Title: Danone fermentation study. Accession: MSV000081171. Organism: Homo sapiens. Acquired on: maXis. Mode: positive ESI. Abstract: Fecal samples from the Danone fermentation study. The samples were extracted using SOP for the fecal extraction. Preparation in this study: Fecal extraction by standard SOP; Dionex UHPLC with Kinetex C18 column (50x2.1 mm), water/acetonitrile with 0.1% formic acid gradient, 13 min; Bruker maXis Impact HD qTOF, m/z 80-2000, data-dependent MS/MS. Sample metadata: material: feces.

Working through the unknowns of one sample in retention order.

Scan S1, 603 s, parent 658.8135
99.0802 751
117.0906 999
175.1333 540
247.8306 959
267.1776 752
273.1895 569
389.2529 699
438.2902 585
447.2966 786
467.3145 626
No confident formula. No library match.

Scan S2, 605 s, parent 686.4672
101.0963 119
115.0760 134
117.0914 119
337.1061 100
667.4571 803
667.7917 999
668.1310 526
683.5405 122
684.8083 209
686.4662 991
Ion formula probably C34H64N5O9+. A better scan would help confirm this.

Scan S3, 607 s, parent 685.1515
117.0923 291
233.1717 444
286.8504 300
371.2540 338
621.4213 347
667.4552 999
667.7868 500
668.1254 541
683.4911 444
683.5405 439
Precursor loses NH3 to 668.1254. No confident formula. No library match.

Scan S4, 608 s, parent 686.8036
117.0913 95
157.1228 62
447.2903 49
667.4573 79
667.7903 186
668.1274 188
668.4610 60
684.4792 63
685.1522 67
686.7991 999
Low-mass fragments fit 157.1228 C9H17O2+, 117.0913 C6H13O2+. No confident formula. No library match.

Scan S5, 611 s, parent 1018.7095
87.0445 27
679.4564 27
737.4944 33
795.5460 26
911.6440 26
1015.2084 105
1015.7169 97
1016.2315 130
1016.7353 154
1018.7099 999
Low-mass fragments fit 87.0445 C4H7O2+. No confident formula. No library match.

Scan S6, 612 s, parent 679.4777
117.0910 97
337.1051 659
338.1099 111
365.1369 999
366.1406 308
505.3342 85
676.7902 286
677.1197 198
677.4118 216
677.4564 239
Low-mass fragments fit 117.0910 C6H13O2+. No confident formula. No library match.

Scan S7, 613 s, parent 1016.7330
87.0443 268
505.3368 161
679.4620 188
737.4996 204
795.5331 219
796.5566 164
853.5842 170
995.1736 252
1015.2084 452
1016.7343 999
Low-mass fragments fit 87.0443 C4H7O2+. No confident formula. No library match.

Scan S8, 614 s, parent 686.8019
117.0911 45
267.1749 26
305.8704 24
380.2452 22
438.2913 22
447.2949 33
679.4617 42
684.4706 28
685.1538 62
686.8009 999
Low-mass fragments fit 117.0911 C6H13O2+. No confident formula. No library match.

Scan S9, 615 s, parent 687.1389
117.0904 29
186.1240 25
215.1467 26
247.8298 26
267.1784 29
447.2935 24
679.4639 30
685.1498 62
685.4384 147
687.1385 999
No confident formula. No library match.

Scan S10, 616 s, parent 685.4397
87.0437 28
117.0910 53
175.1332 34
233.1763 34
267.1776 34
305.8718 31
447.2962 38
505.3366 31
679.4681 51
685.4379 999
Ion formula probably C42H63NaO4P+. Another ion of the same compound would help confirm this.

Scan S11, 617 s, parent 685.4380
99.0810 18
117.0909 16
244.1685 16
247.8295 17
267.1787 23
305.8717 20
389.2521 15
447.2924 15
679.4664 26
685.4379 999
Ion formula probably C42H63NaO4P+. Another ion of the same compound would help confirm this.

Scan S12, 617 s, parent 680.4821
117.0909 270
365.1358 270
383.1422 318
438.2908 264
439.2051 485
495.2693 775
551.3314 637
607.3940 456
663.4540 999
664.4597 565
Ion formula probably C42H67NO4P+. A better scan would help confirm this.

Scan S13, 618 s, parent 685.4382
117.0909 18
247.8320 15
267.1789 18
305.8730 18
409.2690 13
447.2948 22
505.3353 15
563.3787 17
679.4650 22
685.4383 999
Ion formula probably C42H63NaO4P+. Another ion of the same compound would help confirm this.

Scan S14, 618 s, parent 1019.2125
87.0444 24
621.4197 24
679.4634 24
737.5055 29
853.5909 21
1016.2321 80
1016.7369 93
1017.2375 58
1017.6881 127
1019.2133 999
Low-mass fragments fit 87.0444 C4H7O2+. No confident formula. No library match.

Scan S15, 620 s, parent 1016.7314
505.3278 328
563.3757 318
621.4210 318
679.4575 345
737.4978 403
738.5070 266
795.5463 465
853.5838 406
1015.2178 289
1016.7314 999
No confident formula. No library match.

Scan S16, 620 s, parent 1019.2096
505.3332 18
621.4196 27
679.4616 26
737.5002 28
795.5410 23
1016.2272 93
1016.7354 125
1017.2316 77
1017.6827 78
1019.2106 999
No confident formula. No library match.

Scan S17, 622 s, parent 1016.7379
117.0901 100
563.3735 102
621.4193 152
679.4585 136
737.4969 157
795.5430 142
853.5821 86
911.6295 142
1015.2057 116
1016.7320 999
No confident formula. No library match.

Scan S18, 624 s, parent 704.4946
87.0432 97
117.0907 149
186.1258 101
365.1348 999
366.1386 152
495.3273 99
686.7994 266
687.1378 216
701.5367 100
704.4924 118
Low-mass fragments fit 87.0432 C4H7O2+. No confident formula. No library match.

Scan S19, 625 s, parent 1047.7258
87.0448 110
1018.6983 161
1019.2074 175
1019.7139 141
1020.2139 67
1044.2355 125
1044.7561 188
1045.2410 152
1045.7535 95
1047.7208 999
Low-mass fragments fit 87.0448 C4H7O2+. No confident formula. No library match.

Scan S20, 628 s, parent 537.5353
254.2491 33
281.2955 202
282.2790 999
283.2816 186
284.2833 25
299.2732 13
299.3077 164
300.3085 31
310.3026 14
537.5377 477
Tentatively N-[2-(hexadecanoylamino)ethyl]hexadecanamide, CCCCCCCCCCCCCCCC(=O)NCCNC(=O)CCCCCCCCCCCCCCC or a related isomer (C34H68N2O2, [M+H]+). Class: Fatty Acyls.
Peaks: 537.5377: C34H69N2O2+ precursor | 282.2790: C18H36NO+ | 281.2955: C18H37N2+
Chance of each structure for C34H68N2O2 [M+H]+: N-[2-(hexadecanoylamino)ethyl]hexadecanamide, CCCCCCCCCCCCCCCC(=O)NCCNC(=O)CCCCCCCCCCCCCCC, p=0.68 | something else, p=0.32

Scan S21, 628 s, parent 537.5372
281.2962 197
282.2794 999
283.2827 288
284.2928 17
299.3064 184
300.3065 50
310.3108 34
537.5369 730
Tentatively N-[2-(hexadecanoylamino)ethyl]hexadecanamide, CCCCCCCCCCCCCCCC(=O)NCCNC(=O)CCCCCCCCCCCCCCC or a related isomer (C34H68N2O2, [M+H]+). Class: Fatty Acyls.
Peaks: 537.5369: C34H69N2O2+ precursor | 299.3064: C18H39N2O+ | 282.2794: C18H36NO+ | 281.2962: C18H37N2+
Chance of each structure for C34H68N2O2 [M+H]+: N-[2-(hexadecanoylamino)ethyl]hexadecanamide, CCCCCCCCCCCCCCCC(=O)NCCNC(=O)CCCCCCCCCCCCCCC, p=0.68 | something else, p=0.32

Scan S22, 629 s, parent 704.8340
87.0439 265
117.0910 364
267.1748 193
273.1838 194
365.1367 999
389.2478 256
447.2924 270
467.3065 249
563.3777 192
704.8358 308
Low-mass fragments fit 117.0910 C6H13O2+, 87.0439 C4H7O2+. No confident formula. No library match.

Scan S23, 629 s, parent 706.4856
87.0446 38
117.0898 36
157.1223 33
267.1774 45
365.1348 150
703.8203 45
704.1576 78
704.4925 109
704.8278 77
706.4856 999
Low-mass fragments fit 157.1223 C9H17O2+, 87.0446 C4H7O2+. No confident formula. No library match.

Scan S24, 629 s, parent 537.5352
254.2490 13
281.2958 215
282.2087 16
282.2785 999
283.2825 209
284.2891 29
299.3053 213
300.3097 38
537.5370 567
Tentatively N-[2-(hexadecanoylamino)ethyl]hexadecanamide, CCCCCCCCCCCCCCCC(=O)NCCNC(=O)CCCCCCCCCCCCCCC or a related isomer (C34H68N2O2, [M+H]+). Class: Fatty Acyls.
Peaks: 537.5370: C34H69N2O2+ precursor | 299.3053: C18H39N2O+ | 282.2785: C18H36NO+ | 281.2958: C18H37N2+
Chance of each structure for C34H68N2O2 [M+H]+: N-[2-(hexadecanoylamino)ethyl]hexadecanamide, CCCCCCCCCCCCCCCC(=O)NCCNC(=O)CCCCCCCCCCCCCCC, p=0.68 | something else, p=0.32

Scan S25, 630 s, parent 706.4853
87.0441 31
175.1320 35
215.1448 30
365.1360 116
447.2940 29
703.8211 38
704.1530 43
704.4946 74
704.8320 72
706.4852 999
Low-mass fragments fit 87.0441 C4H7O2+. No confident formula. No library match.

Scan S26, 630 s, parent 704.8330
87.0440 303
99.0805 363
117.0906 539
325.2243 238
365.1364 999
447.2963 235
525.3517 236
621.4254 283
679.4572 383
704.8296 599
Low-mass fragments fit 99.0805 C6H11O+, 87.0440 C4H7O2+. No confident formula. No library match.

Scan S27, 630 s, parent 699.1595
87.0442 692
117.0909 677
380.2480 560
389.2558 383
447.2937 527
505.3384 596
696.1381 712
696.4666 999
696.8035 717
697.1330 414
Low-mass fragments fit 87.0442 C4H7O2+. No confident formula. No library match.

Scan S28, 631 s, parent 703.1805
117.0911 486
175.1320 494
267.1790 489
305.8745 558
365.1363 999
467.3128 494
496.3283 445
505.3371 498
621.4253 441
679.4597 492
Low-mass fragments fit 117.0911 C6H13O2+. No confident formula. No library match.

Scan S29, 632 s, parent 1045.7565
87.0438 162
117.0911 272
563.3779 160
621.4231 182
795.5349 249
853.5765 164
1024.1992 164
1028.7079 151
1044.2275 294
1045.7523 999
Low-mass fragments fit 117.0911 C6H13O2+, 87.0438 C4H7O2+. No confident formula. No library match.

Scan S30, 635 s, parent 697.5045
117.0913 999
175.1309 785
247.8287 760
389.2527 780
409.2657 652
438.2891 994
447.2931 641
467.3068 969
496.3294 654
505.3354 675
Low-mass fragments fit 117.0913 C6H13O2+. No confident formula. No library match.

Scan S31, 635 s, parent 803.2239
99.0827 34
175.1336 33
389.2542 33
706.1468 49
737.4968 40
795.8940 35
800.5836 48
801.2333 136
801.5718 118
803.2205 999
Ion formula probably C34H43O22+. Another ion of the same compound would help confirm this.

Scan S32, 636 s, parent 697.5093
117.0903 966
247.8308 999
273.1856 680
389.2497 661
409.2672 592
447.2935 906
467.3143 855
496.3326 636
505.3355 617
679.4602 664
No confident formula. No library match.

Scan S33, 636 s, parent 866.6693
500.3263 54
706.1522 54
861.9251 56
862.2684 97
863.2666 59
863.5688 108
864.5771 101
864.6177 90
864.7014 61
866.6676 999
Ion formula probably C48H93NNaO10+. Another ion of the same compound would help confirm this.

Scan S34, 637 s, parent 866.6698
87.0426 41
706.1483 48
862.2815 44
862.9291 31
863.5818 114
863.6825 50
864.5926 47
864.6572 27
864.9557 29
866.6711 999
Ion formula probably C48H93NNaO10+. Another ion of the same compound would help confirm this.
